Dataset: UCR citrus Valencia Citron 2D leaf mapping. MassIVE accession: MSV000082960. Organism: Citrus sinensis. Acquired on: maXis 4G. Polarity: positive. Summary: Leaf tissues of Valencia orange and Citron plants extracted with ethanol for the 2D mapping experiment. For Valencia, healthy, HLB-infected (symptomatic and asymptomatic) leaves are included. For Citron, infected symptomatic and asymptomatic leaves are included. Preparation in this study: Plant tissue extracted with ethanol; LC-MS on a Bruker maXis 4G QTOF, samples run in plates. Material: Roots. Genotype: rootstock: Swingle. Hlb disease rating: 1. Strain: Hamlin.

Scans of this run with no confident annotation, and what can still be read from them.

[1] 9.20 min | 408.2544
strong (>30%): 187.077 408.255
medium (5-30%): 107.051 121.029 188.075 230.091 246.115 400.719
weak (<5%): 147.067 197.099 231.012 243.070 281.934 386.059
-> Ion formula probably C26H34NO3+. A better scan would help confirm this.

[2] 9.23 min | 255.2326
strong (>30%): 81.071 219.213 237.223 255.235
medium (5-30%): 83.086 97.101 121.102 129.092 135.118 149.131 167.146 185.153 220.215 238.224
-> Mass differences fit H2O to 237.223. Small ions: 129.092 C7H13O2+, 97.101 C7H13+, 83.086 C6H11+. No confident formula. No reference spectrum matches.

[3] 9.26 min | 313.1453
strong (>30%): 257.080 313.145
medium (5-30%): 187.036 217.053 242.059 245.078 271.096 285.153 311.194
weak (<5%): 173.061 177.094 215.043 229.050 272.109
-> Ion formula probably C19H21O4+. Confidence 0.65.
Peak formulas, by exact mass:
  m/z 229.050 C13H9O4+ (C6H12 lost)
  m/z 245.078 C14H13O4+ (C5H8 lost)
  m/z 257.080 C15H13O4+ (C4H8 lost)
  m/z 271.096 C16H15O4+ (C3H6 lost)
  m/z 313.145 C19H21O4+ (precursor)

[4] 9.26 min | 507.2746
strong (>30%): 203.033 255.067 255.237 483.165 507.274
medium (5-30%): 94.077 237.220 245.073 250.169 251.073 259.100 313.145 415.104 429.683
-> Ion formula probably C31H39O6+. A better scan would help confirm this.

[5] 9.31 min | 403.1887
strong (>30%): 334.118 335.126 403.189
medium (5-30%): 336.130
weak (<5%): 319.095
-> C24H28NaO4+; most likely C24H28O4 as [M+Na]+. No structure assigned.

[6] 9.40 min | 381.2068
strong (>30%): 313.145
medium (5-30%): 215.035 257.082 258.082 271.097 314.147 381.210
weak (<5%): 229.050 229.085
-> C24H29O4+; most likely C24H28O4 as [M+H]+. No structure assigned. Likely class: Coumarins and derivatives. Confidence 0.87.
Structure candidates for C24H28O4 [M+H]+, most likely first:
  Ponfolin, C=CC(C)(C)Oc1c2c(c(C(C)(C)C=C)c3oc(=O)ccc13)OC(C)(C)C=C2 (0.48)
  Clausarin, C=CC(C)(C)c1cc2c(O)c3c(c(C(C)(C)C=C)c2oc1=O)OC(C)(C)C=C3 (0.06)
  other (0.46)
Peak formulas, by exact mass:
  m/z 215.035 C12H7O4+
  m/z 257.082 C15H13O4+
  m/z 271.097 C16H15O4+
  m/z 313.145 C19H21O4+ (C5H8 lost)

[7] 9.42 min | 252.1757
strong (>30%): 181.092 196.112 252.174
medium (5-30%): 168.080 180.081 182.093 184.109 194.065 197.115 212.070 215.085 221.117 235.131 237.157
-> The ion is C18H22N+. A better scan would help confirm this.

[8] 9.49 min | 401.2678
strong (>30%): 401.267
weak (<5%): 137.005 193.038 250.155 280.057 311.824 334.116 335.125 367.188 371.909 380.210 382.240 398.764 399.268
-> Ion formula probably C23H38NaO4+. This ion alone may not settle the call.

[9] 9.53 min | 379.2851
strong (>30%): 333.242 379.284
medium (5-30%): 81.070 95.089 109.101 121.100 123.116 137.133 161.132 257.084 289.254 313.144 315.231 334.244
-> C23H39O4+; most likely C23H38O4 as [M+H]+. No structure assigned. Confidence 0.80.
Peak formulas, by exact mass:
  m/z 81.070 C6H9+
  m/z 109.101 C8H13+
  m/z 121.100 C9H13+
  m/z 123.116 C9H15+
  m/z 137.133 C10H17+
  m/z 161.132 C12H17+
  m/z 289.254 C20H33O+ (C3H6O3 lost)
  m/z 315.231 C21H31O2+ (C2H8O2 lost)
  m/z 333.242 C21H33O3+ (C2H6O lost)
  m/z 379.284 C23H39O4+ (precursor)

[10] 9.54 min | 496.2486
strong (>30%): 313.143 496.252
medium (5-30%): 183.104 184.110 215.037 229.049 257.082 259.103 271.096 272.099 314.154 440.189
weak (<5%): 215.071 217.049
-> Ion formula probably C32H34NO4+. Confidence 0.77.
Peak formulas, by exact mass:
  m/z 184.110 C13H14N+
  m/z 215.071 C13H11O3+
  m/z 217.049 C12H9O4+
  m/z 229.049 C13H9O4+
  m/z 257.082 C15H13O4+
  m/z 271.096 C16H15O4+
  m/z 313.143 C19H21O4+
  m/z 314.154 C22H20NO+
  m/z 440.189 C28H26NO4+ (C4H8 lost)
  m/z 496.252 C32H34NO4+ (precursor)

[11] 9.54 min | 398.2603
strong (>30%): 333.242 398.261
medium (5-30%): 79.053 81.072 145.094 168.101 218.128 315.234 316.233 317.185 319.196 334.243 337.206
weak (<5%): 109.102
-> Small ions: 109.102 C8H13+. No confident formula. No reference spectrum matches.

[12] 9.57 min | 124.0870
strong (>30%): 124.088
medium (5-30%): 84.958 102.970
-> Ion formula probably C6H10N3+.

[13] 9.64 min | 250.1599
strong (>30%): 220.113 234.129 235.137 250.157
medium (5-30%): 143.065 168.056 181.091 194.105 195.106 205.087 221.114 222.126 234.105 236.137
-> Ion formula probably C18H20N+.

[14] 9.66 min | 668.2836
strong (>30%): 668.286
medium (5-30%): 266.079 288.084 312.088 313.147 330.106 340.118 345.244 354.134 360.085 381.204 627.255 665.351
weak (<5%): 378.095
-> The ion is C39H42NO9+. Likely class: Quinolines and derivatives. A better scan would help confirm this. Confidence 0.90.
Peak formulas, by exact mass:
  m/z 266.079 C16H12NO3+
  m/z 312.088 C17H14NO5+
  m/z 313.147 C12H25O9+
  m/z 340.118 C19H18NO5+
  m/z 345.244 C22H33O3+
  m/z 354.134 C20H20NO5+
  m/z 360.085 C21H14NO5+
  m/z 378.095 C21H16NO6+
  m/z 381.204 C24H29O4+
  m/z 627.255 C37H39O9+ (C2H3N lost)
  m/z 668.286 C39H42NO9+ (precursor)

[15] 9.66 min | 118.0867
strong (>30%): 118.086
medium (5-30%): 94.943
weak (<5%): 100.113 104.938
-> Ion formula probably C5H12NO2+. A better scan would help confirm this.

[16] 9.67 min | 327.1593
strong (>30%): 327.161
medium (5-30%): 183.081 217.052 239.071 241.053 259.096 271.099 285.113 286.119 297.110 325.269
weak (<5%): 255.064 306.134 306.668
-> Ion formula probably C20H23O4+.

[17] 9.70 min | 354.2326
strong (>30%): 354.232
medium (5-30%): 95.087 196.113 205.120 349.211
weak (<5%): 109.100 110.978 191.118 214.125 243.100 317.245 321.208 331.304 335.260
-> No confident formula. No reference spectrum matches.

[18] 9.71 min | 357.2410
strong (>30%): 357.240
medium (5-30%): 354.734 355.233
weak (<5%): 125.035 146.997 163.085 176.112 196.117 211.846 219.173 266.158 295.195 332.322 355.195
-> The ion is C21H34NaO3+. This ion alone may not settle the call.

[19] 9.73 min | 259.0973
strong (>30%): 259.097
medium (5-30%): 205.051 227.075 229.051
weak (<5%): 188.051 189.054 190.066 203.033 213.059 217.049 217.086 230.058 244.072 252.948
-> C15H15O4+; most likely C15H14O4 as [M+H]+. No structure assigned. Confidence 0.86.
Structure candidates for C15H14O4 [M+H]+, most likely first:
  Xanthoxyletin, COc1c2c(cc3oc(=O)ccc13)OC(C)(C)C=C2 (0.24)
  5-Methoxyseselin, COc1cc2c(c3oc(=O)ccc13)C=CC(C)(C)O2 (0.07)
  other (0.69)
Peak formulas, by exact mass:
  m/z 189.054 C11H9O3+ (C4H6O lost)
  m/z 203.033 C11H7O4+ (C4H8 lost)
  m/z 205.051 C11H9O4+ (C4H6 lost)
  m/z 217.049 C12H9O4+ (C3H6 lost)
  m/z 217.086 C13H13O3+ (C2H2O lost)
  m/z 229.051 C13H9O4+ (C2H6 lost)
  m/z 259.097 C15H15O4+ (precursor)

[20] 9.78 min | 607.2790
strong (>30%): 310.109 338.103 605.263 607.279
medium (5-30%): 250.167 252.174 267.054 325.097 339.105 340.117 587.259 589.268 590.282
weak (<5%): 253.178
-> Ion formula probably C37H39N2O6+. Confidence 0.74.
Peak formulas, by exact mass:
  m/z 252.174 C18H22N+
  m/z 310.109 C18H16NO4+
  m/z 325.097 C21H13N2O2+
  m/z 338.103 C19H16NO5+
  m/z 340.117 C19H18NO5+
  m/z 589.268 C37H37N2O5+ (H2O lost)
  m/z 607.279 C37H39N2O6+ (precursor)

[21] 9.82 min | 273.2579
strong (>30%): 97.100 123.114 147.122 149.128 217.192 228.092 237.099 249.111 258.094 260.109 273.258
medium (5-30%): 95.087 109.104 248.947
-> The ion is C20H33+. A better scan would help confirm this. Much of the strong signal is not assigned to this ion.

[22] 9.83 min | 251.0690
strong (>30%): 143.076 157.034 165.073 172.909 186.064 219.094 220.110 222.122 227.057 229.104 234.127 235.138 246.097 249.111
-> The ion is C14H12NaO3+. This ion alone may not settle the call. Much of the strong signal is not assigned to this ion.

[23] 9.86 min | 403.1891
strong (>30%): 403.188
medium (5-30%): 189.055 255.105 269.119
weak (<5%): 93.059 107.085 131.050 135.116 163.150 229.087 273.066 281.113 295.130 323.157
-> Ion formula probably C24H28NaO4+. This ion alone may not settle the call.

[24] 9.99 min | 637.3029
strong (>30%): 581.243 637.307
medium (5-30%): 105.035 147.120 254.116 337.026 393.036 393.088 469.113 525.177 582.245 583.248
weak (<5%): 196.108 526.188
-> Ion formula probably C23H46N6NaO13+. Confidence 0.69.
Structure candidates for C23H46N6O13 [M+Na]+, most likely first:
  Neomycin, NCC1OC(OC2C(CO)OC(OC3C(O)C(N)CC(N)C3OC3OC(CN)C(O)C(O)C3N)C2O)C(N)C(O)C1O (0.25)
  other (0.75)
Peak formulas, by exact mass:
  m/z 105.035 C7H5O+
  m/z 393.036 C10H14N2NaO13+
  m/z 469.113 C11H22N6NaO13+
  m/z 525.177 C15H30N6NaO13+
  m/z 581.243 C19H38N6NaO13+ (C4H8 lost)
  m/z 637.307 C23H46N6NaO13+ (precursor)

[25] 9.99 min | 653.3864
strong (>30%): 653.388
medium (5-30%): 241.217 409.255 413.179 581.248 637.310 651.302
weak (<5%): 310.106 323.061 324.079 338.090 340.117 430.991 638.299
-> Ion formula probably C33H58NaO11+. A better scan would help confirm this.

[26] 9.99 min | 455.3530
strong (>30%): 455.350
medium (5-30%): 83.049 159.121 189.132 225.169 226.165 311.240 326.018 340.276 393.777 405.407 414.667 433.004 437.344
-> Ion formula probably C30H47O3+. Much of the strong signal is not assigned to this ion.

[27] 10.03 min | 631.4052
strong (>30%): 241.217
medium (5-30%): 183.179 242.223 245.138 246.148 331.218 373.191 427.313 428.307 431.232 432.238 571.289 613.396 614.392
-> C33H59O11+; most likely C33H58O11 as [M+H]+. No structure assigned. This ion alone may not settle the call. Confidence 0.78.
Peak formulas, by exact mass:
  m/z 241.217 C15H29O2+
  m/z 245.138 C12H21O5+
  m/z 613.396 C33H57O10+ (H2O lost)

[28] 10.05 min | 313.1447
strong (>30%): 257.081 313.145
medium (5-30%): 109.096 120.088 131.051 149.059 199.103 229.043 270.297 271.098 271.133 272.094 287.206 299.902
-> The ion is C19H21O4+. A better scan would help confirm this.

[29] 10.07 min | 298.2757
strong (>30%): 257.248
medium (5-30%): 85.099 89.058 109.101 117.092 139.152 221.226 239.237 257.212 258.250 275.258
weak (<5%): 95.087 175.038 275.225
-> Ion formula probably C18H36NO2+. A better scan would help confirm this. Confidence 0.88.
Peak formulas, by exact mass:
  m/z 109.101 C8H13+
  m/z 117.092 C6H13O2+
  m/z 221.226 C16H29+ (C2H7NO2 lost)
  m/z 239.237 C16H31O+ (C2H5NO lost)
  m/z 257.248 C16H33O2+ (C2H3N lost)
